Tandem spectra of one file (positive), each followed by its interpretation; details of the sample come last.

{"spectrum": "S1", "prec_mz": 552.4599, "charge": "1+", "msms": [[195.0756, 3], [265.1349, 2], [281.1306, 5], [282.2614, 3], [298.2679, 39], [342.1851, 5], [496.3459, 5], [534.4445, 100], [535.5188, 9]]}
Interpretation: Ion formula probably C33H62NO5+. This scan alone may not settle the call. Retention 29.7 min.

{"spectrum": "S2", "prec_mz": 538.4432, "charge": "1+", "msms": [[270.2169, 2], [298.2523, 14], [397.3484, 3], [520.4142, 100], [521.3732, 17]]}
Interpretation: Ion formula probably C32H60NO5+. This scan alone may not settle the call. Retention 29.8 min.

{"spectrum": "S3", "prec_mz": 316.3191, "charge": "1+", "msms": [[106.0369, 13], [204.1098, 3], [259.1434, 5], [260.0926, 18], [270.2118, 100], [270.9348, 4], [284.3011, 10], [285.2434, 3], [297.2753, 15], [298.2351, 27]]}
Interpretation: Ion formula probably C19H42NO2+. Retention 29.9 min.

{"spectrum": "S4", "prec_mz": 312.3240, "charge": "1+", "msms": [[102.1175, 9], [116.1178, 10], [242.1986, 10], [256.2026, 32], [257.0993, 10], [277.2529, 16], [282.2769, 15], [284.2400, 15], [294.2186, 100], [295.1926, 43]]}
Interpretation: Ion formula probably C20H42NO+. This scan alone may not settle the call. Retention 29.9 min.

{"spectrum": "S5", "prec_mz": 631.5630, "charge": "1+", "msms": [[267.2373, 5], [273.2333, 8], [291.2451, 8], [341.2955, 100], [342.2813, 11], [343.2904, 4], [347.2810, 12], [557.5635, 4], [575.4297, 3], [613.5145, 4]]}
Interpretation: Ion formula probably C41H75O4+. This scan alone may not settle the call. Much of the strong signal is not assigned to this ion. Retention 29.9 min.

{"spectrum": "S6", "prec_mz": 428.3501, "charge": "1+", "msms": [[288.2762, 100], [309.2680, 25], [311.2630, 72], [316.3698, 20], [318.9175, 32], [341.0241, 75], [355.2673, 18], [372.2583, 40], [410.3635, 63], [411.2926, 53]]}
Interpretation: Ion formula probably C28H46NO2+. This scan alone may not settle the call. Much of the strong signal is not assigned to this ion. Retention 30.0 min.

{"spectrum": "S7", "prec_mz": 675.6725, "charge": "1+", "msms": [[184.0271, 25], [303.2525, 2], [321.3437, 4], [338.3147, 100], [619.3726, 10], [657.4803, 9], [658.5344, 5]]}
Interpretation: Ion formula probably C44H87N2O2+. This scan alone may not settle the call. Retention 30.0 min.

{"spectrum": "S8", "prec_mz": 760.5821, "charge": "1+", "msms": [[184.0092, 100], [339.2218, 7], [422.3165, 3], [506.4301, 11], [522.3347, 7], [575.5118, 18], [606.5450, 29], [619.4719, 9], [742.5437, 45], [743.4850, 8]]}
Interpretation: Ion formula probably C42H83NO8P+. This scan alone may not settle the call. Retention 30.1 min.

{"spectrum": "S9", "prec_mz": 605.5469, "charge": "1+", "msms": [[135.0412, 7], [165.1303, 6], [247.2006, 22], [249.1893, 7], [265.2143, 100, "C17H29O2+"], [267.2046, 40], [321.2357, 24], [341.2677, 50, "C20H37O4+"], [531.5214, 21], [549.4763, 11]]}
Interpretation: C39H73O4+; most likely C39H74O5 as [M+H-H2O]+. No structure assigned. Likely class: Glycerolipids. This scan alone may not settle the call. Retention 30.1 min.

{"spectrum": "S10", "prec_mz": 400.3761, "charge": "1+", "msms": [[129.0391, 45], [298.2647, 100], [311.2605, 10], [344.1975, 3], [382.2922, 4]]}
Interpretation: Ion formula probably C24H50NO3+. This scan alone may not settle the call. Much of the strong signal is not assigned to this ion. Retention 30.1 min.

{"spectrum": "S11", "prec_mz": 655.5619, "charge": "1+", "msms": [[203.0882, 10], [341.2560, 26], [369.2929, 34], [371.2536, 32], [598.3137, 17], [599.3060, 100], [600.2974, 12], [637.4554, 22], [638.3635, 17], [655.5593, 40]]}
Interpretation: The ion is C43H75O4+. This scan alone may not settle the call. Much of the strong signal is not assigned to this ion. Retention 30.1 min.

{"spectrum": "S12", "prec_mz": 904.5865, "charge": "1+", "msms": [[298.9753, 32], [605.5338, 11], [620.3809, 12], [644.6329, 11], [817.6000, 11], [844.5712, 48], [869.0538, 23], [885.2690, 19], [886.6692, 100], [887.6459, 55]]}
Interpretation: Ion formula probably C47H87NO13P+. Much of the strong signal is not assigned to this ion. Retention 30.2 min.

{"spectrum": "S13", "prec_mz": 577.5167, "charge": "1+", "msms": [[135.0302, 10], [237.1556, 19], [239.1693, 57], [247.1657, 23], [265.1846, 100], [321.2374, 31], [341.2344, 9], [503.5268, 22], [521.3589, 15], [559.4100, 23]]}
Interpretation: The ion is C37H69O4+. This scan alone may not settle the call. Retention 30.4 min.

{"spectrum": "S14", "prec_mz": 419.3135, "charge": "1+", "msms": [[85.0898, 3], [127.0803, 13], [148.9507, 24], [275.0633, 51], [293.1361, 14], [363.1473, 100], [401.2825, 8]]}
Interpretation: Ion formula probably C26H43O4+. This scan alone may not settle the call. Much of the strong signal is not assigned to this ion. Retention 30.4 min.

{"spectrum": "S15", "prec_mz": 887.5588, "charge": "1+", "msms": [[282.9556, 61], [341.2510, 5], [343.3015, 2], [603.3889, 3], [605.5469, 28, "C39H73O4+"], [627.5436, 100, "C38H76O4P+"], [628.4225, 2], [645.6373, 4], [869.4882, 8]]}
Interpretation: Probably PI 38:4, C47H83O13P, as [M+H]+. This scan alone may not settle the call. Retention 30.5 min.

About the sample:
Organism: Homo sapiens
Acquired on: LTQ Orbitrap Velos
Preparation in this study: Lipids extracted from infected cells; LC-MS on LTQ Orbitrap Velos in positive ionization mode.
Material: cells
Dose: MOI 5
Treatment: icSARS-CoV infection
Strain: 2B4
Method: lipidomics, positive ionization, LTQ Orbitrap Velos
Time: 0 h post-infection
Data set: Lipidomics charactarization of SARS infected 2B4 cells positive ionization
